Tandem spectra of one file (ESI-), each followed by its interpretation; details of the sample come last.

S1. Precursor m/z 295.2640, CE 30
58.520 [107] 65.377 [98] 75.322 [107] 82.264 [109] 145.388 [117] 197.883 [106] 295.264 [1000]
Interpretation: Composition C19H35O2-; not identified further. This scan alone may not settle the call. The spectrum may be mixed. RT 7.7 min.

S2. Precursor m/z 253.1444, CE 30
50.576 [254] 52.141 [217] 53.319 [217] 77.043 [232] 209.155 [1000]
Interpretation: Likely formula C14H22O4 ([M-H]-, ion C14H21O4-). This scan alone may not settle the call. The spectrum may be mixed. RT 7.7 min.
Candidates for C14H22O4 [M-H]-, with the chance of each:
C=C1C(=O)OC(CCCCCCCC)C1C(=O)O 0.23
4-methyl-2-octyl-5-oxo-2H-furan-3-carboxylic acid, CCCCCCCCC1OC(=O)C(C)=C1C(=O)O 0.04
not listed 0.73
Peaks:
m/z 209.155 C13H21O2-

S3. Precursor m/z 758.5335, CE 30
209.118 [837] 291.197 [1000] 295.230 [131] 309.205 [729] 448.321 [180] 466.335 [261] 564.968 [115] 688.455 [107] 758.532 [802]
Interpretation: Likely the lipid PE 36:2;O (C41H78NO9P, [M-H]-). RT 7.8 min.
Peaks:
m/z 209.118 C12H17O3-
m/z 291.197 C18H27O3-
m/z 295.230 C21H29N-•
m/z 688.455 C36H67NO9P-
m/z 758.532 precursor

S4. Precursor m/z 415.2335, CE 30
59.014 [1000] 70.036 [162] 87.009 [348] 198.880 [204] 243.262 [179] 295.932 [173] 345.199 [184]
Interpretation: Composition C21H35O8-; not identified further. This scan alone may not settle the call. The spectrum may be mixed. RT 7.7 min.
Peaks:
m/z 59.014 C2H3O2-
m/z 87.009 C3H3O3-

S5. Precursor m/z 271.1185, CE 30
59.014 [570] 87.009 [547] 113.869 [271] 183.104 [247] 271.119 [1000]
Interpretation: Ion formula probably C13H19O6-. RT 7.7 min.
Peaks:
m/z 59.014 C2H3O2-
m/z 87.009 C3H3O3-
m/z 271.119 precursor

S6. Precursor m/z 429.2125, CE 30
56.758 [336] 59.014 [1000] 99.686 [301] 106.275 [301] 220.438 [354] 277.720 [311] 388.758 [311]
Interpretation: Ion formula probably C21H33O9-. This scan alone may not settle the call. Some main peaks are unassigned, so the spectrum may be mixed. The spectrum may be mixed. RT 7.8 min.

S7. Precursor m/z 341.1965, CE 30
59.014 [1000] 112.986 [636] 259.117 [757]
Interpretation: Ion formula probably C18H29O6-. The spectrum may be mixed. RT 7.7 min.

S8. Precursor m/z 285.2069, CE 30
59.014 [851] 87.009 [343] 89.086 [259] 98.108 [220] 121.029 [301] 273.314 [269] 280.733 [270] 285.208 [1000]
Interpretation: Ion formula probably C16H29O4-. The spectrum may be mixed. RT 7.7 min.
Peaks:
m/z 59.014 C2H3O2-
m/z 87.009 C3H3O3-
m/z 121.029 C7H5O2-
m/z 285.208 precursor

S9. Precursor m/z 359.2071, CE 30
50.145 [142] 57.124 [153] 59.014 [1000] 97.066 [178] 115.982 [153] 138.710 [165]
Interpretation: Ion formula probably C18H31O7-. The spectrum may be mixed. RT 7.7 min.
Peaks:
m/z 59.014 C2H3O2-
m/z 97.066 C6H9O-

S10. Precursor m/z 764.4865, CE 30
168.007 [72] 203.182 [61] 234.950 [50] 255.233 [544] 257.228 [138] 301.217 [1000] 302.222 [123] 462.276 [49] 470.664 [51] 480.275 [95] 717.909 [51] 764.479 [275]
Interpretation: Ion formula probably C42H71NO9P-. RT 7.7 min.
Peaks:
m/z 168.007 C3H7NO5P-
m/z 255.233 C16H31O2-
m/z 257.228 C19H29-
m/z 301.217 C20H29O2-
m/z 764.479 precursor

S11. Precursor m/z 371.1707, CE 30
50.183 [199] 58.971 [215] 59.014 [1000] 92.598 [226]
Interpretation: Ion formula probably C18H27O8-. This scan alone may not settle the call. The spectrum may be mixed. RT 7.7 min.
Peaks:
m/z 59.014 C2H3O2-

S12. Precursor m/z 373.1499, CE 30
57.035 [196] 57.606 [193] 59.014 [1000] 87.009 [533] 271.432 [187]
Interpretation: Composition C17H25O9-; not identified further. This scan alone may not settle the call. The spectrum may be mixed. RT 7.7 min.
Peaks:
m/z 57.035 C3H5O-
m/z 59.014 C2H3O2-
m/z 87.009 C3H3O3-

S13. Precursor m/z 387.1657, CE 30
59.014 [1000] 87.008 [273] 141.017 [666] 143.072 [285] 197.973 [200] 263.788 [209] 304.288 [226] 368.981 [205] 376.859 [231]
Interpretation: Ion formula probably C18H27O9-. This scan alone may not settle the call. The spectrum may be mixed. RT 7.8 min.

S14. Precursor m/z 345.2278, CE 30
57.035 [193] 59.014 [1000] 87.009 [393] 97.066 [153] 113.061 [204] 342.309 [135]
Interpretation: Ion formula probably C18H33O6-. The spectrum may be mixed. RT 7.7 min.
Peaks:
m/z 57.035 C3H5O-
m/z 59.014 C2H3O2-
m/z 87.009 C3H3O3-
m/z 97.066 C6H9O-
m/z 113.061 C6H9O2-

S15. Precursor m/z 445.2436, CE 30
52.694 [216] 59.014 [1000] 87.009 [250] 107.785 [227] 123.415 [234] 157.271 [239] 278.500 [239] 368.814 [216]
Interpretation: Ion formula probably C22H37O9-. Some main peaks are unassigned, so the spectrum may be mixed. The spectrum may be mixed. RT 7.8 min.

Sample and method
Organism or sample type: Caenorhabditis elegans
MS platform: Thermo Orbitrap ID-X Tribrid
This injection: genotype: osm-8(dr170) mutant; medium: NGM plates with OP50, 51 mM NaCl; time: day 1 adult; material: whole worms (day 1 adults); method: negative mode lipidomics, C18; sample source: C.Elegans tissue
Data set: Soma to neuron communication links stress adaptation to stress avoidance behavior
